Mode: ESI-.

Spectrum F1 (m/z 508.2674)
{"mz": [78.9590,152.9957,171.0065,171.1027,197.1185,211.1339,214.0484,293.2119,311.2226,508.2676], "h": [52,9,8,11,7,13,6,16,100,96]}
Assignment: Ion formula C23H43NO9P-; adduct and structure open. Collision energy 27.5.

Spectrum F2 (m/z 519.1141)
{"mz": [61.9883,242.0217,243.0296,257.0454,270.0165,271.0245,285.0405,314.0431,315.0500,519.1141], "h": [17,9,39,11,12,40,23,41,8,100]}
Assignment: Ion formula C24H23O13-; adduct and structure open. Collision energy 27.5.

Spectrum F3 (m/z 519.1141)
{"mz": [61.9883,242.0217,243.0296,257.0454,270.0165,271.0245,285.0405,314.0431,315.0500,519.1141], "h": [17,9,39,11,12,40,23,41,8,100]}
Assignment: Ion formula C24H23O13-; adduct and structure open. Collision energy 27.5.

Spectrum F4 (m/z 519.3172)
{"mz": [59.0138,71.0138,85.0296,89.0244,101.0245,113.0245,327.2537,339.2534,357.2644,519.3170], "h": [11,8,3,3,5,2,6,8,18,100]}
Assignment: C26H47O10-; most likely C26H48O10 as [M-H]-. No structure assigned. (p = 0.99). Collision energy 27.5.
Annotated peaks: 59.0138: C2H3O2- | 71.0138: C3H3O2- | 85.0296: C4H5O2- | 89.0244: C3H5O3- | 101.0245: C4H5O3- | 113.0245: C5H5O3- | 519.3170: C26H47O10- precursor

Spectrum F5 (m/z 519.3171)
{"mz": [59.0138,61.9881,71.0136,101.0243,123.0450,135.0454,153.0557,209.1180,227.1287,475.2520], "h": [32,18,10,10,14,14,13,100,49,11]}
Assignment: Low-mass fragments fit 101.0243 C4H5O3-, 71.0136 C3H3O2-, 59.0138 C2H3O2-. Formula: undetermined. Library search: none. Collision energy 27.5.

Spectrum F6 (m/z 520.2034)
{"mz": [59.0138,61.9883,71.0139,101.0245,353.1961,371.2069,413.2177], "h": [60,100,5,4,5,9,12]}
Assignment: Low-mass fragments fit 71.0139 C3H3O2-, 59.0138 C2H3O2-. Formula: undetermined. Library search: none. Collision energy 27.5.

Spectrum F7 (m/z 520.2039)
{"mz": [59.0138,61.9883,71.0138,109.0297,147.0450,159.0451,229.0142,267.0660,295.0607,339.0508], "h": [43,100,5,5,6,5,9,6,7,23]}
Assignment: Low-mass fragments fit 109.0297 C6H5O2-, 71.0138 C3H3O2-, 59.0138 C2H3O2-. Formula: undetermined. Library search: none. Collision energy 27.5.

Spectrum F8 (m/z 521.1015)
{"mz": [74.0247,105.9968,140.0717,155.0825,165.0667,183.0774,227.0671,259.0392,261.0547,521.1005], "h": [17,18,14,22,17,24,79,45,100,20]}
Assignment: Low-mass fragments fit 140.0717 C7H10NO2-, 74.0247 C2H4NO2-. Commonly read as 74.0247 (glycinate), though other structures fit. Formula: undetermined. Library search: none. Collision energy 27.5.

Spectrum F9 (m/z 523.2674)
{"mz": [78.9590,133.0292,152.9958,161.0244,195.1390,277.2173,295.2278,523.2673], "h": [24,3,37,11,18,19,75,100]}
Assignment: Ion formula C24H44O10P-; adduct and structure open. Class: Glycerophospholipids. (p = 0.99). Collision energy 27.5.
Annotated peaks: 78.9590: O3P- | 133.0292: C8H5O2- | 152.9958: C3H6O5P- | 161.0244: C9H5O3- | 195.1390: C12H19O2- | 277.2173: C18H29O2- | 523.2673: C24H44O10P- precursor

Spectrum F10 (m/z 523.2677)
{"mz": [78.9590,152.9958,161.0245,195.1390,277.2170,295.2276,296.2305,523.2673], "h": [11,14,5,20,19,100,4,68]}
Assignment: Ion formula C24H44O10P-; adduct and structure open. Collision energy 27.5.

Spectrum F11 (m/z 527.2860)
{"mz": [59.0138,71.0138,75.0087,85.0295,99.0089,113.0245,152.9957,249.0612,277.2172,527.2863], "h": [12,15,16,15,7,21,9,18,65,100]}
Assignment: Ion formula C27H43O10-; adduct and structure open. Collision energy 27.5.

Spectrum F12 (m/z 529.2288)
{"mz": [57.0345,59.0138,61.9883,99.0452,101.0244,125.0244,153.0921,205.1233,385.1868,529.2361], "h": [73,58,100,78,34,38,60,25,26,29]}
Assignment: Ion formula C25H37O12-; adduct and structure open. (p = 1.00). Collision energy 27.5.
Annotated peaks: 57.0345: C3H5O- | 59.0138: C2H3O2- | 99.0452: C5H7O2- | 101.0244: C4H5O3- | 125.0244: C6H5O3- | 153.0921: C9H13O2- | 205.1233: C13H17O2- | 529.2361: C25H37O12- precursor

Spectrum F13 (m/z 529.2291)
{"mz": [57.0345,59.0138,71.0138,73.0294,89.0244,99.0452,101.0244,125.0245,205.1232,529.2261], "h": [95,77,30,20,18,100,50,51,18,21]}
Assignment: Tentatively CC1=CC(=O)CC(C)(C)C1(O)C=CC(C)OC1OC(COC(=O)CC(C)(O)CC(=O)O)C(O)C(O)C1O or a related isomer (C25H38O12, [M-H]-). (p = 0.51). Collision energy 27.5.
Annotated peaks: 57.0345: C3H5O- | 59.0138: C2H3O2- | 71.0138: C3H3O2- | 73.0294: C3H5O2- | 89.0244: C3H5O3- | 99.0452: C5H7O2- | 101.0244: C4H5O3- | 125.0245: C6H5O3- | 205.1232: C13H17O2- | 529.2261: C25H37O12- precursor
Candidates for C25H38O12 [M-H]-, with the chance of each: CC1=CC(=O)CC(C)(C)C1(O)C=CC(C)OC1OC(COC(=O)CC(C)(O)CC(=O)O)C(O)C(O)C1O (0.19) | CC1=CC(=O)CC(C)(C)C1(O)C=CC(C)OC1OC(CO)C(O)C(OC(=O)CC(C)(O)CC(=O)O)C1O (in silico) (0.03) | other (0.78)

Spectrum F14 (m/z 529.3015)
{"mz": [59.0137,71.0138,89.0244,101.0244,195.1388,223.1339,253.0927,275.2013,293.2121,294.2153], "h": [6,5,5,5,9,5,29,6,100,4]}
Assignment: Ion formula C27H45O10-; adduct and structure open. Collision energy 27.5.

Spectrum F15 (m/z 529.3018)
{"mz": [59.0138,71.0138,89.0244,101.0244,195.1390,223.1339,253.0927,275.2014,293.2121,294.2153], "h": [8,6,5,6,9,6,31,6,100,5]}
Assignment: Ion formula C27H45O10-; adduct and structure open. Collision energy 27.5.

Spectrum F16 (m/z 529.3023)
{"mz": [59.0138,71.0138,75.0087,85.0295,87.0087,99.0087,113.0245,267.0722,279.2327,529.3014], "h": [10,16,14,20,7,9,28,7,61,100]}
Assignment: Ion formula C27H45O10-; adduct and structure open. Class: Fatty Acyls. (p = 1.00). Collision energy 27.5.
Annotated peaks: 59.0138: C2H3O2- | 71.0138: C3H3O2- | 75.0087: C2H3O3- | 85.0295: C4H5O2- | 87.0087: C3H3O3- | 99.0087: C4H3O3- | 113.0245: C5H5O3- | 267.0722: C9H15O9- | 529.3014: C27H45O10- precursor

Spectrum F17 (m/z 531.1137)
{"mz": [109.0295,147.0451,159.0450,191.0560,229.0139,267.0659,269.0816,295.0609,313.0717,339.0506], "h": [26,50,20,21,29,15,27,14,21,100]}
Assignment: C25H23O13-; most likely C25H24O13 as [M-H]-. No structure assigned. Collision energy 27.5.

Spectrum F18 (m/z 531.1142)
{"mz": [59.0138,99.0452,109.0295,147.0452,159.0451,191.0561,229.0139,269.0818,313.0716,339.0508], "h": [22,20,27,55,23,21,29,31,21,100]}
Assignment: C25H23O13-; most likely C25H24O13 as [M-H]-. No structure assigned. Collision energy 27.5.

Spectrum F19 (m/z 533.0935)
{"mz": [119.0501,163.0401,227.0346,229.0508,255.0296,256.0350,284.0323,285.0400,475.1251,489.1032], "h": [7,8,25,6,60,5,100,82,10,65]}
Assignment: Ion formula C24H21O14-; adduct and structure open. Collision energy 27.5.

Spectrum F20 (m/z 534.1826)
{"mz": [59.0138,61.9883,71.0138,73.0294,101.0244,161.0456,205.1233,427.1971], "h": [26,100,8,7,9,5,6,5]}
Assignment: Low-mass fragments fit 101.0244 C4H5O3-, 73.0294 C3H5O2-, 71.0138 C3H3O2-, 59.0138 C2H3O2-. Formula: undetermined. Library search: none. Collision energy 27.5.

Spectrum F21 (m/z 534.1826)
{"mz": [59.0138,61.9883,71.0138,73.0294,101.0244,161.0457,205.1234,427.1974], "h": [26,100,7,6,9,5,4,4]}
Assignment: Low-mass fragments fit 101.0244 C4H5O3-, 73.0294 C3H5O2-, 71.0138 C3H3O2-, 59.0138 C2H3O2-. Formula: undetermined. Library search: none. Collision energy 27.5.

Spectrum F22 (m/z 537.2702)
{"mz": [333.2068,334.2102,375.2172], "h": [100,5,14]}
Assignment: C28H41O10-; most likely C28H42O10 as [M-H]-. No structure assigned. Collision energy 27.5.

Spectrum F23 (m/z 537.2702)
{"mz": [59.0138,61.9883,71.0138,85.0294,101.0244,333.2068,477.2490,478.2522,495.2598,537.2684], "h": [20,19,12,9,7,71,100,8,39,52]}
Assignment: Low-mass fragments fit 101.0244 C4H5O3-, 85.0294 C4H5O2-, 71.0138 C3H3O2-, 59.0138 C2H3O2-. Formula: undetermined. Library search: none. Collision energy 27.5.

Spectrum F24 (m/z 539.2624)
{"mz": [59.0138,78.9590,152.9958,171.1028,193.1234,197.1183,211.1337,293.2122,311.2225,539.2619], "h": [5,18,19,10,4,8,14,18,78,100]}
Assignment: C24H44O11P-; most likely C24H45O11P as [M-H]-. No structure assigned. Collision energy 27.5.

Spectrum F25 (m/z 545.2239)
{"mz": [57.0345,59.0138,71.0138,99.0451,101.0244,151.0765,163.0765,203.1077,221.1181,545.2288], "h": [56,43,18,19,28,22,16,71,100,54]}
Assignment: C25H37O13-; most likely C25H38O13 as [M-H]-. No structure assigned. (p = 0.96). Collision energy 27.5.
Annotated peaks: 57.0345: C3H5O- | 59.0138: C2H3O2- | 71.0138: C3H3O2- | 99.0451: C5H7O2- | 101.0244: C4H5O3- | 151.0765: C9H11O2- | 163.0765: C10H11O2- | 203.1077: C13H15O2- | 545.2288: C25H37O13- precursor

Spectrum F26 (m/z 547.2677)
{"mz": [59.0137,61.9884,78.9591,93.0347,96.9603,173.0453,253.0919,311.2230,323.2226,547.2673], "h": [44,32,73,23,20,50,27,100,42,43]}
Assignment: Best ion formula, uncertain: C26H44O10P-. (p = 0.59). Collision energy 27.5.
Annotated peaks: 59.0137: C2H3O2- | 78.9591: O3P- | 93.0347: C6H5O- | 173.0453: C7H9O5- | 311.2230: C18H31O4- | 547.2673: C26H44O10P- precursor

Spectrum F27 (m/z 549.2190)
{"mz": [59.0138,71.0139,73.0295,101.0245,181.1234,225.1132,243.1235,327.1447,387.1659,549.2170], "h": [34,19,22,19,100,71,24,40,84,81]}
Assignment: Losses from the precursor: C12H20O10 to 225.1132. Low-mass fragments fit 101.0245 C4H5O3-, 73.0295 C3H5O2-, 71.0139 C3H3O2-, 59.0138 C2H3O2-. Formula: undetermined. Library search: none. Collision energy 27.5.

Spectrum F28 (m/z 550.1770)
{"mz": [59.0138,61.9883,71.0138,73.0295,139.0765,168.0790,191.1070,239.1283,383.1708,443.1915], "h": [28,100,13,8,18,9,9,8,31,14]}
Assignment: Low-mass fragments fit 73.0295 C3H5O2-, 71.0138 C3H3O2-, 59.0138 C2H3O2-. Formula: undetermined. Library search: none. Collision energy 27.5.

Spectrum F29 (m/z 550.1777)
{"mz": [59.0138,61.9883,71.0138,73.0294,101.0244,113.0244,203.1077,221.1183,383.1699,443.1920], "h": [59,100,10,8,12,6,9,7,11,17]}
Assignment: Low-mass fragments fit 113.0244 C5H5O3-, 101.0244 C4H5O3-, 73.0294 C3H5O2-, 71.0138 C3H3O2-, 59.0138 C2H3O2-. Formula: undetermined. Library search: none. Collision energy 27.5.

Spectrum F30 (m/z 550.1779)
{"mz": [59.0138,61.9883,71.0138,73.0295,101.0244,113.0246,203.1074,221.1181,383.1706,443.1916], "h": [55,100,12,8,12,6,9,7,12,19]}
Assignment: Low-mass fragments fit 113.0246 C5H5O3-, 101.0244 C4H5O3-, 73.0295 C3H5O2-, 71.0138 C3H3O2-, 59.0138 C2H3O2-. Formula: undetermined. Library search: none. Collision energy 27.5.

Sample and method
Study organism: Canna indica
Instrument: Q Exactive
Title: Reference metabolome of Canna indica, several tissues, redundant spectra removed
